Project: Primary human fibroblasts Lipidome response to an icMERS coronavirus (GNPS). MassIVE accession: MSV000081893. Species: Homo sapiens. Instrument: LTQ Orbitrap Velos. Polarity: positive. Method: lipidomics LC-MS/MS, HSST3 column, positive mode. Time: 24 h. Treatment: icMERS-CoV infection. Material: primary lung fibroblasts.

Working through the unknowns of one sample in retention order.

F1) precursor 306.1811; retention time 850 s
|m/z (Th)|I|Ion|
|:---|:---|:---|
|138.066|1||
|139.050|2|C6H7N2O2+|
|222.123|29|C11H16N3O2+|
|223.107|12|C11H15N2O3+|
|250.118|1||
|306.181|100|C16H24N3O3+ (precursor)|
Result: Likely formula C16H23N3O3 ([M+H]+, ion C16H24N3O3+). Estimated probability 0.75.

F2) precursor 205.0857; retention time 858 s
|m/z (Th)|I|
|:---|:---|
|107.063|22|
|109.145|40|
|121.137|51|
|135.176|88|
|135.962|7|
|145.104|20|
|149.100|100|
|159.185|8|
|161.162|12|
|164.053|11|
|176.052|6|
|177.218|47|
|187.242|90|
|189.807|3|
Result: Ion formula probably C12H13O3+. A better scan would help confirm this. Much of the strong signal is not assigned to this ion.

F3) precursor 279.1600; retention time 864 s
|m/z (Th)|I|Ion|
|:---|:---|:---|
|95.085|44|C7H11+|
|107.085|14|C8H11+|
|109.101|43|C8H13+|
|121.101|26|C9H13+|
|123.080|11|C8H11O+|
|123.116|28|C9H15+|
|133.101|15|C10H13+|
|135.080|10|C9H11O+|
|135.116|21|C10H15+|
|137.096|24|C9H13O+|
|137.132|17|C10H17+|
|147.116|13|C11H15+|
|149.023|100|C8H5O3+|
|149.059|11|C9H9O2+|
|149.132|13|C11H17+|
|177.127|11|C12H17O+|
|243.209|14||
|261.220|34||
Result: Likely formula C16H22O4 ([M+H]+, ion C16H23O4+). Class: Benzene and substituted derivatives. Estimated probability 0.95.
Structure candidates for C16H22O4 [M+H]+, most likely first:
  Dibutyl phthalate, CCCCOC(=O)c1ccccc1C(=O)OCCCC, p=20%
  Diisobutyl phthalate, CC(C)COC(=O)c1ccccc1C(=O)OCC(C)C, p=11%
  MEHP, CCCCC(CC)COC(=O)c1ccccc1C(=O)O, p=6%
  Octyl hydrogen phthalate, CCCCCCCCOC(=O)c1ccccc1C(=O)O, p=4%
  other, p=59%

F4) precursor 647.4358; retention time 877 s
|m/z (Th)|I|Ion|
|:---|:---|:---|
|121.064|36|C8H9O+|
|131.070|8|C6H11O3+|
|133.086|100|C6H13O3+|
|147.080|23|C10H11O+|
|149.096|9|C10H13O+|
|163.111|4|C11H15O+|
|165.090|31|C10H13O2+|
|167.106|3||
|175.096|4||
|177.111|20|C8H17O4+|
|191.106|5|C12H15O2+|
|193.121|3||
|209.116|7|C12H17O3+|
|233.189|71|C16H25O+|
|259.204|7|C18H27O+|
|275.236|4||
|277.215|83|C18H29O2+|
|647.430|4|C34H63O11+ (precursor)|
Result: [M+H]+ of C34H62O11; a weak lead is Oxtoxynol-10, CC(C)(C)CC(C)(C)c1ccc(OCCOCCOCCOCCOCCOCCOCCOCCOCCOCCO)cc1 or something close to it. Estimated probability 0.51.
Structure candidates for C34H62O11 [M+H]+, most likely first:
  Oxtoxynol-10, CC(C)(C)CC(C)(C)c1ccc(OCCOCCOCCOCCOCCOCCOCCOCCOCCOCCO)cc1, p=28%
  CCCCCCCCc1ccc(OCCOCCOCCOCCOCCOCCOCCOCCOCCOCCO)cc1, p=10%
  CC(C)(C)CC(C)(C)c1ccccc1OCCOCCOCCOCCOCCOCCOCCOCCOCCOCCO, p=4%
  other, p=58%

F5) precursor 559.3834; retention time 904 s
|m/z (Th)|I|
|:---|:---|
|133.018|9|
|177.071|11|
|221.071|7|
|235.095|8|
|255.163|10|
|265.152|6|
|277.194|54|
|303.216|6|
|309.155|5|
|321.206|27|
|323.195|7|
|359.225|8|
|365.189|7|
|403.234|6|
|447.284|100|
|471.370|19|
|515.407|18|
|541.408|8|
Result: The ion is C30H55O9+. A better scan would help confirm this. Much of the strong signal is not assigned to this ion.

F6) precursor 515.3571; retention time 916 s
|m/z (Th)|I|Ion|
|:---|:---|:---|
|93.070|2||
|121.064|65|C8H9O+|
|131.070|3||
|133.086|100||
|147.080|23|C10H11O+|
|149.096|6|C10H13O+|
|163.111|4||
|165.090|60|C10H13O2+|
|167.106|3||
|177.111|17||
|191.106|4|C12H15O2+|
|209.116|18|C12H17O3+|
|233.189|71|C16H25O+|
|259.205|4|C18H27O+|
|277.215|85|C18H29O2+|
|315.179|3||
|321.241|3||
|403.231|4|C20H35O8+|
Result: [M+H]+ of C28H50O8; a weak lead is CC(C)(C)CC(C)(C)c1ccc(OCCOCCOCCOCCOCCOCCOCCO)cc1 or something close to it. Class: Benzene and substituted derivatives. Estimated probability 0.52.
Structure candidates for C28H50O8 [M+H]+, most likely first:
  CC(C)(C)CC(C)(C)c1ccc(OCCOCCOCCOCCOCCOCCOCCO)cc1, p=39%
  CCCCCCCCc1ccc(OCCOCCOCCOCCOCCOCCOCCO)cc1, p=3%
  other, p=58%

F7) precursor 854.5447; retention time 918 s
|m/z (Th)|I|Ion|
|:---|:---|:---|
|103.039|100|C4H7O3+|
|117.091|2||
|121.064|8|C8H9O+|
|131.070|2||
|133.086|7|C6H13O3+|
|147.065|10|C6H11O4+|
|147.080|7|C10H11O+|
|149.096|3||
|163.111|1||
|165.090|7|C10H13O2+|
|191.092|2||
|191.104|2||
|209.116|2||
|233.189|23|C16H25O+|
|235.117|4|C10H19O6+|
|259.205|3||
|275.236|1||
|277.215|27|C18H29O2+|
Result: [M+NH4]+ of C42H76O16; a weak lead is CCCCCCCCc1ccc(OCCOCCOCCOCCOCCOCCOCCOCCOCCOCCOCCOCCOCCOCC(=O)O)cc1 or something close to it. Estimated probability 0.51.
Structure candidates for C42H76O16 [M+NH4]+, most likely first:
  CCCCCCCCc1ccc(OCCOCCOCCOCCOCCOCCOCCOCCOCCOCCOCCOCCOCCOCC(=O)O)cc1, p=30%
  CC(C)(C)CC(C)(C)c1ccc(OCCOCCOCCOCCOCCOCCOCCOCCOCCOCCOCCOCCOCCOCC(=O)O)cc1 (in silico), p=12%
  other, p=58%

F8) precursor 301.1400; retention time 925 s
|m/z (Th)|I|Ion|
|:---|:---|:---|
|135.080|1|C9H11O+|
|149.059|3|C9H9O2+|
|217.121|1|C14H17O2+|
|231.138|1|C15H19O2+|
|240.231|1||
|245.077|3|C12H14NaO4+|
|245.154|1||
|259.205|1||
|283.204|1||
|301.140|100|C16H22NaO4+ (precursor)|
Result: Ion formula probably C16H22NaO4+. Estimated probability 0.84.

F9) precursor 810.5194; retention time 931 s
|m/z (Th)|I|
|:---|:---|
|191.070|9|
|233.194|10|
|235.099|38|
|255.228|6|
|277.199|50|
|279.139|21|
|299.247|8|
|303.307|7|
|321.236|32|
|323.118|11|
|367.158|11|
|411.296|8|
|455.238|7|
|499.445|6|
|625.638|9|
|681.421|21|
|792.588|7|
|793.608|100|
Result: The ion is C40H76NO15+. A better scan would help confirm this.

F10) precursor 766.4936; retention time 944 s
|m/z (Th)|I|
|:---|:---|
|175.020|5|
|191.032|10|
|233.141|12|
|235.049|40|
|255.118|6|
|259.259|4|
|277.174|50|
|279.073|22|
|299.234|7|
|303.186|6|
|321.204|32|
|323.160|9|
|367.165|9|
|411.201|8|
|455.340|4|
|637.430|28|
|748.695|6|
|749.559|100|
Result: The ion is C38H72NO14+. A better scan would help confirm this. Much of the strong signal is not assigned to this ion.

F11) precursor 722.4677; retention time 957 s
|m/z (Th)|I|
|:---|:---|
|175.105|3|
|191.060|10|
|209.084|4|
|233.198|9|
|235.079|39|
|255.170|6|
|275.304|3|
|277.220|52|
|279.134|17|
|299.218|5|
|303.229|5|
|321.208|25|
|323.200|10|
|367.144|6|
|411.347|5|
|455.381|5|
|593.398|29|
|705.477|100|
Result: The ion is C36H68NO13+. A better scan would help confirm this. Much of the strong signal is not assigned to this ion.

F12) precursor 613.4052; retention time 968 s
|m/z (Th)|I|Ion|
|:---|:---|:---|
|116.107|91|C6H14NO+|
|123.117|12|C9H15+|
|142.122|5|C8H16NO+|
|166.159|4|C11H20N+|
|198.185|6|C12H24NO+|
|202.107|1||
|216.122|10|C10H18NO4+|
|227.200|1||
|298.201|24|C16H28NO4+|
|324.216|2||
|356.069|2||
|357.068|2||
|358.067|2||
|399.284|13|C21H39N2O5+|
|416.227|2||
|481.362|2||
|538.336|3||
|613.405|100|C32H57N2O9+ (precursor)|
Result: Likely formula C32H56N2O9 ([M+H]+, ion C32H57N2O9+). Estimated probability 0.75.

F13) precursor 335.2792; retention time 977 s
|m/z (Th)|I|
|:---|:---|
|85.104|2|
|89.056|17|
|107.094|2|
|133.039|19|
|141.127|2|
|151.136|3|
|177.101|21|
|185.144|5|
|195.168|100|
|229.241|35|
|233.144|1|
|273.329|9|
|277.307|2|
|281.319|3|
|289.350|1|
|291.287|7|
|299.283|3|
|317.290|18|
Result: The ion is C18H39O5+. A better scan would help confirm this. Much of the strong signal is not assigned to this ion.

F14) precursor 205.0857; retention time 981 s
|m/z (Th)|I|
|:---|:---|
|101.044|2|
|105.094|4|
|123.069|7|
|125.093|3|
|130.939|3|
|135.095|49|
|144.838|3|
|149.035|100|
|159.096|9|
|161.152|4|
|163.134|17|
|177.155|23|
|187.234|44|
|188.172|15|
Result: The ion is C12H13O3+. A better scan would help confirm this. Much of the strong signal is not assigned to this ion.

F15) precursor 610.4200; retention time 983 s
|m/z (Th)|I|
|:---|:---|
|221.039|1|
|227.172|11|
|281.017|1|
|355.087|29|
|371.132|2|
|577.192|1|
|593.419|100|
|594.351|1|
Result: Likely siloxane background ion. A better scan would help confirm this. Estimated probability 0.93.

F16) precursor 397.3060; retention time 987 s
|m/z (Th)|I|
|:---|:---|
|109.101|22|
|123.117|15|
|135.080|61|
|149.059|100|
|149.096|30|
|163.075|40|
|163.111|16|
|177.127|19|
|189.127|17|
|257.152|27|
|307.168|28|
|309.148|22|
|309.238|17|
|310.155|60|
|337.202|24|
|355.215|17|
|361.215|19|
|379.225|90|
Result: Low-mass fragments fit 123.117 C9H15+, 109.101 C8H13+.

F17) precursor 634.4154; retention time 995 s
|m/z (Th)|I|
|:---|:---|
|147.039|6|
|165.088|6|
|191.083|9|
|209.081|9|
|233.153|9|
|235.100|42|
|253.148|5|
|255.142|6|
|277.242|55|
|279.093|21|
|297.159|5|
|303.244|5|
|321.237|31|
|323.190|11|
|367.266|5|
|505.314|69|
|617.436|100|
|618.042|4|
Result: The ion is C32H60NO11+. A better scan would help confirm this.

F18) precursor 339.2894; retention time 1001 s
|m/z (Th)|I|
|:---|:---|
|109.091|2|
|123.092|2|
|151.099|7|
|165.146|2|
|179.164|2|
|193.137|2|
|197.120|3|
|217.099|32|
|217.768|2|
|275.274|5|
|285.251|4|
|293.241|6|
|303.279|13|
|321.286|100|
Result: The ion is C21H39O3+. A better scan would help confirm this. Much of the strong signal is not assigned to this ion.

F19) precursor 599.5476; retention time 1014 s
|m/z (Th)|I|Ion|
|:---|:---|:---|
|140.079|3||
|348.350|5||
|374.345|2||
|460.477|61||
|461.450|2||
|486.456|10||
|487.486|100|C32H61N3+•|
|488.476|5||
|539.296|1||
|543.190|3||
|581.452|2||
|582.383|2||
Result: Likely formula C35H66N8 ([M+H]+, ion C35H67N8+). A better scan would help confirm this. Estimated probability 0.82.
Structure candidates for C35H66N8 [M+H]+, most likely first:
  CC(C)(C)CC(C)(C)Nc1nc2nc(n1)N(C1CC(C)(C)NC(C)(C)C1)CCCCCCN2C1CC(C)(C)NC(C)(C)C1, p=20%
  Cc1nc(NC2CCCCC2)nc(N(CCCCCCN(C)C2CC(C)(C)NC(C)(C)C2)C2CC(C)(C)NC(C)(C)C2)n1, p=5%
  other, p=75%

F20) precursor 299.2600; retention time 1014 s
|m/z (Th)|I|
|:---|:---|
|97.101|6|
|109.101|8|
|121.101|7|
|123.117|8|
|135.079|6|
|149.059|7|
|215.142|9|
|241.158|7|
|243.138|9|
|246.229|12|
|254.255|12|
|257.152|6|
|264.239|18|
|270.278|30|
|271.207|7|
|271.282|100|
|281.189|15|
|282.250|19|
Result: Low-mass fragments fit 97.101 C7H13+.

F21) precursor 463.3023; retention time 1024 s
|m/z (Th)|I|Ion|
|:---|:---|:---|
|109.101|11|C8H13+|
|121.101|11|C9H13+|
|123.080|11|C8H11O+|
|123.117|12|C9H15+|
|133.086|32||
|140.143|9||
|147.081|9|C10H11O+|
|149.059|10|C9H9O2+|
|159.080|22|C11H11O+|
|175.015|30||
|177.111|14||
|231.077|17||
|303.181|100|C15H27O6+|
|375.250|57||
|376.260|31|C23H36O4+•|
|403.317|9||
|405.251|30||
|407.159|7||
Result: Likely formula C25H44O6 ([M+Na]+, ion C25H44NaO6+). This ion alone may not settle the call. Estimated probability 0.77.

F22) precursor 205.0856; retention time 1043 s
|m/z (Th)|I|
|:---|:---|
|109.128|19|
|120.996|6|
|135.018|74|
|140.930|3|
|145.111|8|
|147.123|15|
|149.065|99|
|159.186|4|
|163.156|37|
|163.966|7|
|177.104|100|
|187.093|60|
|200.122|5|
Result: Ion formula probably C12H13O3+. A better scan would help confirm this. Much of the strong signal is not assigned to this ion.

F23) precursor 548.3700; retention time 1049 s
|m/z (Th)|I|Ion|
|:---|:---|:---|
|103.039|100|C4H7O3+|
|104.042|22||
|105.043|12||
|120.966|6||
|121.064|11|C8H9O+|
|122.068|4||
|147.065|6|C6H11O4+|
|164.008|5||
|165.090|12|C10H13O2+|
|166.094|7||
|233.188|7|C16H25O+|
|234.193|7||
|277.215|12|C18H29O2+|
|278.218|11||
|279.222|10||
|385.274|7|C25H37O3+|
|407.254|8|C20H40O6P+|
|505.232|9||
Result: Ion formula probably C28H55NO7P+. This spectrum alone may not be enough to confirm it. Estimated probability 0.56.

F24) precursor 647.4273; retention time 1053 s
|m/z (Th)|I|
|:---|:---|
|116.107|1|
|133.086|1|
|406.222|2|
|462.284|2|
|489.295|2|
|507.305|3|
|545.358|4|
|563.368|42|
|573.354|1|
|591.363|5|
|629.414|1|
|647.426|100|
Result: Losses from the precursor: C4H8 to 591.363. Tentative formulas, best first: C36H59N2O8+ (100% of fragment height).

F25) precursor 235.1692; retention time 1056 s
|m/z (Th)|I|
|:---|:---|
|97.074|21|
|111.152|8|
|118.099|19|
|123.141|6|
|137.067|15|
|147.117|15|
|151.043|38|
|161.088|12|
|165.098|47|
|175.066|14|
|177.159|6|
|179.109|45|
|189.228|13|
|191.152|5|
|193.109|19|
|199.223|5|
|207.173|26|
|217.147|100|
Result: The ion is C15H23O2+. A better scan would help confirm this. Much of the strong signal is not assigned to this ion.
